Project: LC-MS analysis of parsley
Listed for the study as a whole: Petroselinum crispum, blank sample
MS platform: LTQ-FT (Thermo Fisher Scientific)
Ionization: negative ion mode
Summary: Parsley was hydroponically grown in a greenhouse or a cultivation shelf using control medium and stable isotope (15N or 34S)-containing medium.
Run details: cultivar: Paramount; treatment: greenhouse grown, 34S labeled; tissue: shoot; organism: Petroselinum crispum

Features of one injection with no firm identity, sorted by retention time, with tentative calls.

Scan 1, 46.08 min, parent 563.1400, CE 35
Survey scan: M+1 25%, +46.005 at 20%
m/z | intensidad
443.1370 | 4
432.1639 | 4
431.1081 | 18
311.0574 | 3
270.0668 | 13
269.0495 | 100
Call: Best ion formula, uncertain: C26H27O14-. This scan alone may not settle the call.

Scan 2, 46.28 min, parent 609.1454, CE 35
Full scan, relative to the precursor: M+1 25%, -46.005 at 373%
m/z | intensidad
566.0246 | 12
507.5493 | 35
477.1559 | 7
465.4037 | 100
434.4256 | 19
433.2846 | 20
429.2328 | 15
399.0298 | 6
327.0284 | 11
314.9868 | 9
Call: Best ion formula, uncertain: C27H29O16-. Some main peaks are unassigned, so the spectrum may be mixed.

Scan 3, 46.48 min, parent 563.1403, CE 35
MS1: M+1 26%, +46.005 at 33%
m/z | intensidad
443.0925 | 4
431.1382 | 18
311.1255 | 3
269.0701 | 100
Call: Best ion formula, uncertain: C26H27O14-. This scan alone may not settle the call. Some main peaks are unassigned, so the spectrum may be mixed.

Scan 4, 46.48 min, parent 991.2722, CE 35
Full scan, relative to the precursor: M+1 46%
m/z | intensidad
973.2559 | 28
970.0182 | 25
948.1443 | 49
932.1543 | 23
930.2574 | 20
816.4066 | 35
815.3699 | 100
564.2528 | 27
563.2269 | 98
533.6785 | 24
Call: Best ion formula, uncertain: C45H51O25-. Some main peaks are unassigned, so the spectrum may be mixed.

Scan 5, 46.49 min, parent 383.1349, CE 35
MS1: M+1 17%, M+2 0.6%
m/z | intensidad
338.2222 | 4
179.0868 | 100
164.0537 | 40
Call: Best ion formula, uncertain: C18H23O9-. This scan alone may not settle the call.
Assigned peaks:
179.0868 C14H11-

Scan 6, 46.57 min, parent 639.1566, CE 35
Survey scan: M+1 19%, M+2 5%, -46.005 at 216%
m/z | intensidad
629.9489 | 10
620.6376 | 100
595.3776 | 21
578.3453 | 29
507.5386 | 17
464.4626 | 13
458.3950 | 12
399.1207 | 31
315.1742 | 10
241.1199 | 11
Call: Best ion formula, uncertain: C28H31O17-. This scan alone may not settle the call. Some main peaks are unassigned, so the spectrum may be mixed.

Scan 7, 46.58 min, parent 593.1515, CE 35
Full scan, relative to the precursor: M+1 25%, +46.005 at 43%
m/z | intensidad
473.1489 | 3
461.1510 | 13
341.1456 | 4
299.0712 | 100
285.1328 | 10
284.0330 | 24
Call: Best ion formula, uncertain: C27H29O15-.
Assigned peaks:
284.0330 C15H8O6-•
299.0712 C20H11O3-

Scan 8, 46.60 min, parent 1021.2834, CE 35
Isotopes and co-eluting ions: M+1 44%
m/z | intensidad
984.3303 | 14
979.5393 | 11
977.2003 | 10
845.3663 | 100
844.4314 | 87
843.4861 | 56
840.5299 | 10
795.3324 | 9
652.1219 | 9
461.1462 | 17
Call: Best ion formula, uncertain: C46H53O26-. This scan alone may not settle the call. Some main peaks are unassigned, so the spectrum may be mixed.

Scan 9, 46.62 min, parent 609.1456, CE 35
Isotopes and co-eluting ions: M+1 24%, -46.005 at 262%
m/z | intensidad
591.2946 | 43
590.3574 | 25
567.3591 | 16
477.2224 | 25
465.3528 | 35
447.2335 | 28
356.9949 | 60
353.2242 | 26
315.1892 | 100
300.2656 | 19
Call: Composition C27H29O16-; not identified further. Some main peaks are unassigned, so the spectrum may be mixed.

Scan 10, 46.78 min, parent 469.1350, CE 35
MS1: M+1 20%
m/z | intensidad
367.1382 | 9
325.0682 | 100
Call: Best ion formula, uncertain: C21H25O12-. This scan alone may not settle the call. Some main peaks are unassigned, so the spectrum may be mixed.

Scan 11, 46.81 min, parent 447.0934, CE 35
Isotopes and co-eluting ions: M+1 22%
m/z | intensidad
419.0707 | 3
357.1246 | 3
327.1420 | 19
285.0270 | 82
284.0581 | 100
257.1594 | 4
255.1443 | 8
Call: Composition C21H19O11-; not identified further. This scan alone may not settle the call. Some main peaks are unassigned, so the spectrum may be mixed.

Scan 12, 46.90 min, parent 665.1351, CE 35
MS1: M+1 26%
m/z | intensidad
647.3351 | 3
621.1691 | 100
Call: Best ion formula, uncertain: C29H29O18-. This scan alone may not settle the call. Some main peaks are unassigned, so the spectrum may be mixed.

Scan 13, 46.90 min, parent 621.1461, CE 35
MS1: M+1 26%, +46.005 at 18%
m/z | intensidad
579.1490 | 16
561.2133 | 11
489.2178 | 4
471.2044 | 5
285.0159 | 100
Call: Best ion formula, uncertain: C28H29O16-. This scan alone may not settle the call. Some main peaks are unassigned, so the spectrum may be mixed.

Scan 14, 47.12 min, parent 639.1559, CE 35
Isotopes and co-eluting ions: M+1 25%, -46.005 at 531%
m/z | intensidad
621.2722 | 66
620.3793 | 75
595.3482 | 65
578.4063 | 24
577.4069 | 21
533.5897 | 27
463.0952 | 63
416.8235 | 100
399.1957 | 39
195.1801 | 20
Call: Composition C28H31O17-; not identified further. Some main peaks are unassigned, so the spectrum may be mixed.

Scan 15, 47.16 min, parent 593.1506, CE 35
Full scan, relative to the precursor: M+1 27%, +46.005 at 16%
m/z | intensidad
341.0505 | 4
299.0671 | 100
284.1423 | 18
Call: Best ion formula, uncertain: C27H29O15-. Some main peaks are unassigned, so the spectrum may be mixed.

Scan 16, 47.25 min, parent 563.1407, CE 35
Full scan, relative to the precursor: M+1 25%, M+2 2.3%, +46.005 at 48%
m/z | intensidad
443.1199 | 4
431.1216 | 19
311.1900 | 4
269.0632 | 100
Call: Composition C26H27O14-; not identified further. This scan alone may not settle the call.

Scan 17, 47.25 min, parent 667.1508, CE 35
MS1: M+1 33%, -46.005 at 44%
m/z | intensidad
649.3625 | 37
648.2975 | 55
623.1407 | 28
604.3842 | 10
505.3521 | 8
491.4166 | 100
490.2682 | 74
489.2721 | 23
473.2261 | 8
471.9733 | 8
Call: Best ion formula, uncertain: C29H31O18-. Some main peaks are unassigned, so the spectrum may be mixed.

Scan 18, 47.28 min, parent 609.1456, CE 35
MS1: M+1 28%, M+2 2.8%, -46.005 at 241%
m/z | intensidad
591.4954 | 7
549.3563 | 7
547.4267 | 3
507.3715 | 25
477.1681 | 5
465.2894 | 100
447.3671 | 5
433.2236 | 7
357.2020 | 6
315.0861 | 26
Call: Best ion formula, uncertain: C27H29O16-. Some main peaks are unassigned, so the spectrum may be mixed.

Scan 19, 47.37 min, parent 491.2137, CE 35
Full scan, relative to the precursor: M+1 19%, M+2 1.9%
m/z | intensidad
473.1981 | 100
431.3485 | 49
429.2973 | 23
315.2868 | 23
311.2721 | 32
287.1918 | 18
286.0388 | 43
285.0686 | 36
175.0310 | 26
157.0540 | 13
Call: Best ion formula, uncertain: C22H35O12-. This scan alone may not settle the call. Some main peaks are unassigned, so the spectrum may be mixed.

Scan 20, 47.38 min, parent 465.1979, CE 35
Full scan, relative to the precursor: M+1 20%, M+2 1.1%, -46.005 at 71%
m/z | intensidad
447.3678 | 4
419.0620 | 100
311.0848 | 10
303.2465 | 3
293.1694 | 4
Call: Best ion formula, uncertain: C20H33O12-. This scan alone may not settle the call. Some main peaks are unassigned, so the spectrum may be mixed.

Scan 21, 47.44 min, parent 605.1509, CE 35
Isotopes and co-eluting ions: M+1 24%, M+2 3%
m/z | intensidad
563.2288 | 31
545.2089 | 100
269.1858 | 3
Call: Best ion formula, uncertain: C28H29O15-. This scan alone may not settle the call. Some main peaks are unassigned, so the spectrum may be mixed.

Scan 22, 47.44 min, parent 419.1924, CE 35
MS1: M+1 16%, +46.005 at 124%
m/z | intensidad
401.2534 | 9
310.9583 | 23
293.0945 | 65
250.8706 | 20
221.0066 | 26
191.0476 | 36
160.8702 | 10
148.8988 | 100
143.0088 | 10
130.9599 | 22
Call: Best ion formula, uncertain: C19H31O10-. This ion alone may not settle the call. Some main peaks are unassigned, so the spectrum may be mixed.

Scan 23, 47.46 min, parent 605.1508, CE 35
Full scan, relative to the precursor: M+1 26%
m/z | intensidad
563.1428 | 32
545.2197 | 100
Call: Best ion formula, uncertain: C28H29O15-. Some main peaks are unassigned, so the spectrum may be mixed.

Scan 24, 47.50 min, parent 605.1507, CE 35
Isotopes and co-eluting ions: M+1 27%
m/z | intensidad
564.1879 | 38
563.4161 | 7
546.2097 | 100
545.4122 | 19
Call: Best ion formula, uncertain: C28H29O15-. Some main peaks are unassigned, so the spectrum may be mixed.

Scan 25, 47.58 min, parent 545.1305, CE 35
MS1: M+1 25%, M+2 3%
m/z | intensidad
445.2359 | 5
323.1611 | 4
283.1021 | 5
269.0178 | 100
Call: Best ion formula, uncertain: C26H25O13-. This ion alone may not settle the call. Some main peaks are unassigned, so the spectrum may be mixed.

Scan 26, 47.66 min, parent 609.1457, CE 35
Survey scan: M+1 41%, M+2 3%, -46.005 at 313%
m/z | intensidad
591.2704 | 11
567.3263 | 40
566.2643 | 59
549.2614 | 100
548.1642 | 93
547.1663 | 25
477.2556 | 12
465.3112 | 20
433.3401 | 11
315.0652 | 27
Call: Best ion formula, uncertain: C27H29O16-. Some main peaks are unassigned, so the spectrum may be mixed.

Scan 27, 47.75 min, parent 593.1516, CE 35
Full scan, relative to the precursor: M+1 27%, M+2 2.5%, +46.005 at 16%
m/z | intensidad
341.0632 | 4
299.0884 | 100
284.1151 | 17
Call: Best ion formula, uncertain: C27H29O15-. This scan alone may not settle the call.

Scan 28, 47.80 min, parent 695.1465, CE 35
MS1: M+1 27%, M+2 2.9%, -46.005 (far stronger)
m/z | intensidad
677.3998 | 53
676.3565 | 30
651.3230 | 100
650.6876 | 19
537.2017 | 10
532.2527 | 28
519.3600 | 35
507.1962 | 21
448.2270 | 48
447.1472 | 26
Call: Best ion formula, uncertain: C30H31O19-. This scan alone may not settle the call. Some main peaks are unassigned, so the spectrum may be mixed.

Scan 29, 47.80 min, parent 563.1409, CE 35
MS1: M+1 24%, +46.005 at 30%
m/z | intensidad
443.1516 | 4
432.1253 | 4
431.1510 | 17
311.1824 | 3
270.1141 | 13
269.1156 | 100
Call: Best ion formula, uncertain: C26H27O14-. This ion alone may not settle the call. Some main peaks are unassigned, so the spectrum may be mixed.

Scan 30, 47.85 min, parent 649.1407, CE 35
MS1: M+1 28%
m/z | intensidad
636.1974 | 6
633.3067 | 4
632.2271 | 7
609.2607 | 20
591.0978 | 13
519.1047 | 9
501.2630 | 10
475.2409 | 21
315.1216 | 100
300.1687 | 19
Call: Best ion formula, uncertain: C29H29O17-. This ion alone may not settle the call.

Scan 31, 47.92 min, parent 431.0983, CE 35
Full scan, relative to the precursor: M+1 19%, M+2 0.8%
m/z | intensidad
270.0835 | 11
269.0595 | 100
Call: Composition C21H19O10-; not identified further. This scan alone may not settle the call.

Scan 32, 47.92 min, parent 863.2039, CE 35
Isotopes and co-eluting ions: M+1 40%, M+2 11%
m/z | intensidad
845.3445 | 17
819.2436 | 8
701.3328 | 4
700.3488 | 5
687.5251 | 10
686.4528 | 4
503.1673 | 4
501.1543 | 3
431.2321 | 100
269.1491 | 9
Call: Best ion formula, uncertain: C42H39O20-. This scan alone may not settle the call.

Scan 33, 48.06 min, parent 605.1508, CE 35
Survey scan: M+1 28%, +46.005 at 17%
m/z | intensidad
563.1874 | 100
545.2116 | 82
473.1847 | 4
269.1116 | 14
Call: Best ion formula, uncertain: C28H29O15-. This scan alone may not settle the call. Some main peaks are unassigned, so the spectrum may be mixed.

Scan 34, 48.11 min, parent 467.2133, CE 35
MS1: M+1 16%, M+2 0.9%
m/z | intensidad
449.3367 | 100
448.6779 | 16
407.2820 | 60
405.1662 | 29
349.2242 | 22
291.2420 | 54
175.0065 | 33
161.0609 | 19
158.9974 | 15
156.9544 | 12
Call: Best ion formula, uncertain: C20H35O12-. This scan alone may not settle the call. Some main peaks are unassigned, so the spectrum may be mixed.
